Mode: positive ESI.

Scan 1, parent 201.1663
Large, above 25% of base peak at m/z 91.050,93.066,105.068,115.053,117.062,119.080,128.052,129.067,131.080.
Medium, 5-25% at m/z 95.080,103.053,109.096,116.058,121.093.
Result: Ion formula probably C15H21+. The call may need more than this one scan. Much of the strong signal is not assigned to this ion. tR 15.5 min.

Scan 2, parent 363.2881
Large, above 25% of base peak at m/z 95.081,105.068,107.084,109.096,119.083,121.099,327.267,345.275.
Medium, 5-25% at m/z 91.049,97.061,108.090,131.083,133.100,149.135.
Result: Ion formula probably C23H39O3+. Another ion of the same compound would help confirm this. tR 15.6 min.
Assigned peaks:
- 105.068: C8H9+
- 107.084: C8H11+
- 121.099: C9H13+
- 133.100: C10H13+
- 327.267: C23H35O+
- 345.275: C23H37O2+

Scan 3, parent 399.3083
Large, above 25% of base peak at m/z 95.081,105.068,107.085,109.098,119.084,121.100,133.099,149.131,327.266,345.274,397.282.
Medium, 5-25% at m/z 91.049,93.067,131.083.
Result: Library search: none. No confident formula. Precursor loses 3 H2O to 345.274. tR 15.6 min.

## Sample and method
Source: Streptomyces
Instrument: micrOTOF-Q II
Study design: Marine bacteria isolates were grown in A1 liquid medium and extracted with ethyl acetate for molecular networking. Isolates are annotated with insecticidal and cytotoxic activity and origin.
Sample: method: C18 reverse phase, ESI positive, micrOTOF-Q II; setting: deep sea; material: bacterial culture extract; extract: ethyl acetate; insecticidal activity class: C; medium: A1 liquid medium
Project: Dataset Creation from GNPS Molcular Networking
